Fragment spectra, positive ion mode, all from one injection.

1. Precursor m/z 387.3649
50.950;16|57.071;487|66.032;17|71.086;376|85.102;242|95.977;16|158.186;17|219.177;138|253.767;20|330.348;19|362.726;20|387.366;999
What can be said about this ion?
Small ions: 85.102 C6H13+, 71.086 C5H11+. No confident formula. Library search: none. Elutes at 7.4 min.

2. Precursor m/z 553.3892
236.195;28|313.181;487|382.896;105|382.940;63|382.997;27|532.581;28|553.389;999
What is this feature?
[M+Na]+ of C30H58O5S; probably CCCCCCCCCCCCOC(=O)CCSCCC(=O)OCCCCCCC(O)CCCCC or a near isomer. Likely class: Carboxylic acids and derivatives. This ion alone may not settle the call. Elutes at 7.5 min.
Peak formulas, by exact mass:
  553.389: C30H58NaO5S+ (precursor)
  313.181: C15H30NaO3S+

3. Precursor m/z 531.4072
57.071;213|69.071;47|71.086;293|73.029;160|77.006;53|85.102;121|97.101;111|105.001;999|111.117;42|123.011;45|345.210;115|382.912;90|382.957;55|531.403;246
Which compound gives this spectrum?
[M+H]+ of C30H58O5S; probably CCCCCCCCCCCCOC(=O)CCSCCC(=O)OCCCCCCC(O)CCCCC or a near isomer. Likely class: Carboxylic acids and derivatives. Elutes at 7.5 min.
Ranked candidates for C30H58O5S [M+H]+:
  0.30 Didodecyl 3,3'-sulphinylbispropionate, CCCCCCCCCCCCOC(=O)CC[S+]([O-])CCC(=O)OCCCCCCCCCCCC
  0.05 CCCCCCCCCCCCOC(=O)CCSCCC(=O)OCCCCCCC(O)CCCCC
  0.04 CCCCCCCCCCCCOC(=O)CCSCC(O)C(=O)OCCCCCCCCCCCC
  0.03 CC(C)CCCCCCCCCOC(=O)CC[S+]([O-])CCC(=O)OCCCCCCCCCC(C)C (in silico)
  0.03 CCCCCCCCCCCCOC(=O)CCSCCC(=O)OCCCCCCCCCCCCO (in silico)
  0.55 not listed
Peak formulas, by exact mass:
  345.210: C18H33O4S+
  123.011: C3H7O3S+
  111.117: C8H15+
  105.001: C3H5O2S+
  97.101: C7H13+
  85.102: C6H13+
  77.006: C2H5OS+
  73.029: C3H5O2+
  71.086: C5H11+
  69.071: C5H9+
  57.071: C4H9+

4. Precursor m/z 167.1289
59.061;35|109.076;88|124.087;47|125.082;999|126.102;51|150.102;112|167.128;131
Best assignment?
Likely formula C8H14N4 ([M+H]+, ion C8H15N4+). Elutes at 7.6 min.
Peak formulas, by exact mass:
  167.128: C8H15N4+ (precursor)
  150.102: C8H12N3+
  126.102: C6H12N3+
  125.082: C5H9N4+
  124.087: C6H10N3+
  109.076: C6H9N2+

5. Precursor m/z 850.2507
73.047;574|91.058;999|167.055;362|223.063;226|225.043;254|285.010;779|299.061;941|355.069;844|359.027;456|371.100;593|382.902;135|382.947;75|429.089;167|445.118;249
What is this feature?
Reads as siloxane background ion. Elutes at 7.6 min.

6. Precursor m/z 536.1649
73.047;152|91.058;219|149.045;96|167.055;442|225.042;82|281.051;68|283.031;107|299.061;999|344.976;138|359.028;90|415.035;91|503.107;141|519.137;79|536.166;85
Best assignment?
Reads as siloxane background ion. Elutes at 7.6 min.

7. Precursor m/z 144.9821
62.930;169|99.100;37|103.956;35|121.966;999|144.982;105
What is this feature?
Reads as inorganic or metal-containing ion. Elutes at 7.7 min.

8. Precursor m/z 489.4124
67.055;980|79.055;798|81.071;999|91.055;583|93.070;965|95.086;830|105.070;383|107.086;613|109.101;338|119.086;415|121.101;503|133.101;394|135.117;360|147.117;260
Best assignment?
Small ions: 135.117 C10H15+, 133.101 C10H13+, 121.101 C9H13+, 119.086 C9H11+, 109.101 C8H13+, 107.086 C8H11+, 105.070 C8H9+, 95.086 C7H11+, 93.070 C7H9+, 91.055 C7H7+, 81.071 C6H9+, 79.055 C6H7+, 67.055 C5H7+. Tentative formulas, best first: C32H57OS+ (score 0.29, explains 87%). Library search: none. Elutes at 7.7 min.

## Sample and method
Source: Pseudomonas aeruginosa
MS platform: Q Exactive Focus
Preparation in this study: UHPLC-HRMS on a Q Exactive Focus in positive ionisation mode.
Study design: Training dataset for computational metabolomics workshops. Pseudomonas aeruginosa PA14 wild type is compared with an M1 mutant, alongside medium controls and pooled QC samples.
Strain: PA14
Method: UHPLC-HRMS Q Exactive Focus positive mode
Genotype: M1 mutant
Project: PA M1 PA14 dataset workshop material
Accession: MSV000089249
